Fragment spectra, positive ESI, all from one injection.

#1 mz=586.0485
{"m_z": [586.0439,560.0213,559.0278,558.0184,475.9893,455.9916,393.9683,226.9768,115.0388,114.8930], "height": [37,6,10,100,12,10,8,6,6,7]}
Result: Neutral losses: C2H4 to 558.0184. Low-mass fragments fit 115.0388 C5H7O3+. Observed at 18 s.

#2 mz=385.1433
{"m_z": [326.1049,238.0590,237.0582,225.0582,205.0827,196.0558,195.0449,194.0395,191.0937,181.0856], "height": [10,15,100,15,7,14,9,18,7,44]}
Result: Best ion formula, uncertain: C17H25N2O6S+. Observed at 141 s.
Peak assignments: m/z 181.0856 C10H13O3+ | m/z 194.0395 C10H10O2S+• | m/z 195.0449 C13H7O2+ | m/z 196.0558 C10H12O2S+• | m/z 205.0827 C7H13N2O5+ | m/z 225.0582 C11H13O3S+ | m/z 237.0582 C12H13O3S+

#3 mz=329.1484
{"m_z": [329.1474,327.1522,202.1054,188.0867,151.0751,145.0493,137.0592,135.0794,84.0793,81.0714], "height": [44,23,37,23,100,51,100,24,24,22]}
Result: Likely formula C16H22N2O4 ([M+Na]+, ion C16H22N2NaO4+). This ion alone may not settle the call. Observed at 170 s.
Peak assignments: m/z 137.0592 C8H9O2+ | m/z 145.0493 C6H9O4+ | m/z 151.0751 C9H11O2+ | m/z 202.1054 C7H17NNaO4+ | m/z 329.1474 C16H22N2NaO4+ precursor

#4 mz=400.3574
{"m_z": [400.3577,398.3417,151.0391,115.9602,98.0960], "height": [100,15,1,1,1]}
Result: Best ion formula, uncertain: C27H46NO+. Observed at 204 s.

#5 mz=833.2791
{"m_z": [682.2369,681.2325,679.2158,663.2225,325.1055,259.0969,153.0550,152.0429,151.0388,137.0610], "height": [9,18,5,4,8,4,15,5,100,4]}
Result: Low-mass fragments fit 153.0550 C8H9O3+, 151.0388 C8H7O3+. Observed at 205 s.

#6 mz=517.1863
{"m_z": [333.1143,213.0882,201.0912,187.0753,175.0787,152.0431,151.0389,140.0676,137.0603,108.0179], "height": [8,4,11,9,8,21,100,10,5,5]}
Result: Best ion formula, uncertain: C30H29O8+. Observed at 218 s.
Peak assignments: m/z 137.0603 C8H9O2+ | m/z 151.0389 C8H7O3+ | m/z 187.0753 C12H11O2+ | m/z 201.0912 C13H13O2+

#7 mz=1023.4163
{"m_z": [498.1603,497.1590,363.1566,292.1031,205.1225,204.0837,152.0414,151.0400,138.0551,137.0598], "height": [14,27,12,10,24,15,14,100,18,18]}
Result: Low-mass fragments fit 138.0551 C7H8NO2+. Observed at 276 s.

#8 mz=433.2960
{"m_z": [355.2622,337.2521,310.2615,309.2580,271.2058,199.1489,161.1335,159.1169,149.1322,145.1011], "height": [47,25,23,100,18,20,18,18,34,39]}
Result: Likely formula C26H40O5 ([M+H]+, ion C26H41O5+). Class: Steroids and steroid derivatives. Observed at 305 s.
Structure candidates for C26H40O5 [M+H]+, most likely first: CC(=O)OC1CCC2(C)C(CCC3C2CC(=O)C2(C)C(C(C)CCC(=O)O)CCC32)C1: 48% | other: 52%
Peak assignments: m/z 145.1011 C11H13+ | m/z 149.1322 C11H17+ | m/z 159.1169 C12H15+ | m/z 161.1335 C12H17+ | m/z 199.1489 C15H19+ | m/z 271.2058 C19H27O+ | m/z 309.2580 C23H33+ | m/z 337.2521 C24H33O+ loss of C2H8O4

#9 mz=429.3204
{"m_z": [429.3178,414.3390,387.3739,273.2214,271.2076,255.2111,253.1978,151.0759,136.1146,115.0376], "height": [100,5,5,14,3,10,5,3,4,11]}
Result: Low-mass fragments fit 151.0759 C9H11O2+. Observed at 326 s.

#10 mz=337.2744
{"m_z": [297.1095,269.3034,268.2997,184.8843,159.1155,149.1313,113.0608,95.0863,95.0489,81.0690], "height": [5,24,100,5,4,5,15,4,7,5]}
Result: Best ion formula, uncertain: C21H37O3+. This ion alone may not settle the call. Much of the strong signal is not assigned to this ion. Observed at 345 s.

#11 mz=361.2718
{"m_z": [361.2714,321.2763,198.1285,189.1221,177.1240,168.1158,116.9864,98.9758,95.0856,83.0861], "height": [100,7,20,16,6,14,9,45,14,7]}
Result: Best ion formula, uncertain: C21H38NaO3+. This ion alone may not settle the call. Observed at 361 s.

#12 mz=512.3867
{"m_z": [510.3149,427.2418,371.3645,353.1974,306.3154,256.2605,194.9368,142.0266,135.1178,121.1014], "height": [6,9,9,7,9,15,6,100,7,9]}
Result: Likely formula C29H54NO4P ([M+H]+, ion C29H55NO4P+). Class: Steroids and steroid derivatives. A better scan would help confirm this. Observed at 396 s.
Structure candidates for C29H54NO4P [M+H]+, most likely first: CC(C)CCCC(C)C1CCC2C3CCC4CC(OP(=O)(O)OCCN)CCC4(C)C3CCC12C (in silico): 12% | other: 88%
Peak assignments: m/z 121.1014 C9H13+ | m/z 135.1178 C10H15+ | m/z 142.0266 C2H9NO4P+ | m/z 306.3154 C21H40N+

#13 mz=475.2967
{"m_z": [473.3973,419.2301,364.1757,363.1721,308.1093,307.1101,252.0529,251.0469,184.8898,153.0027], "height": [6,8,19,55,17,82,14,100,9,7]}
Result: Likely formula C28H43O4P ([M+H]+, ion C28H44O4P+). Class: Organic phosphoric acids and derivatives. Observed at 470 s.
Structure candidates for C28H43O4P [M+H]+, most likely first: bis(2,4-ditert-butylphenyl) hydrogen phosphate, CC(C)(C)c1ccc(OP(=O)(O)Oc2ccc(C(C)(C)C)cc2C(C)(C)C)c(C(C)(C)C)c1: 30% | bis(2,6-ditert-butylphenyl) hydrogen phosphate, CC(C)(C)c1cccc(C(C)(C)C)c1OP(=O)(O)Oc1c(C(C)(C)C)cccc1C(C)(C)C: 7% | CC(C)(C)CC(C)(C)c1ccc(OP(=O)(O)Oc2ccc(C(C)(C)CC(C)(C)C)cc2)cc1: 4% | bis(3,5-ditert-butylphenyl) hydrogen phosphate, CC(C)(C)c1cc(OP(=O)(O)Oc2cc(C(C)(C)C)cc(C(C)(C)C)c2)cc(C(C)(C)C)c1: 3% | other: 56%
Peak assignments: m/z 251.0469 C12H12O4P+ | m/z 307.1101 C16H20O4P+ | m/z 363.1721 C20H28O4P+

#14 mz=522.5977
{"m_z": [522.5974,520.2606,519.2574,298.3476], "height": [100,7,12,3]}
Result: Best ion formula, uncertain: C36H76N+. A better scan would help confirm this. Observed at 487 s.

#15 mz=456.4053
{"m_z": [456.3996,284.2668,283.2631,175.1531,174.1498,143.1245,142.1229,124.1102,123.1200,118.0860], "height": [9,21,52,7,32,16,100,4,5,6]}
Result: Best ion formula, uncertain: C27H54NO4+. Observed at 499 s.
Peak assignments: m/z 118.0860 C5H12NO2+ | m/z 142.1229 C8H16NO+ | m/z 174.1498 C9H20NO2+ | m/z 283.2631 C18H35O2+

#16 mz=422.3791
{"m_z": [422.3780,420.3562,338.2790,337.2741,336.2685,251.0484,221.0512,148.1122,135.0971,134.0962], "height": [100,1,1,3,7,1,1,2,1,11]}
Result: Tentative formulas, best first: C30H48N+, score 0.62. The first would be C30H47N as [M+H]+. Assuming C30H48N+: main product ions: 336.2685 C24H34N+, 148.1122 C10H14N+, 134.0962 C9H12N+. Observed at 557 s.

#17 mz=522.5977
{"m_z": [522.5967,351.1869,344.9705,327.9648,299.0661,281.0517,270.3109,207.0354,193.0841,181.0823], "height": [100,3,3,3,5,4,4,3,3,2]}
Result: Best ion formula, uncertain: C36H76N+. A better scan would help confirm this. Observed at 561 s.

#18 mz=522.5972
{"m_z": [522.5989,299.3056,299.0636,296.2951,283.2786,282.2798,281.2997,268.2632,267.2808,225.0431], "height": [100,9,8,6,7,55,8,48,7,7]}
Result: Reads as siloxane background ion. A better scan would help confirm this. Observed at 592 s.
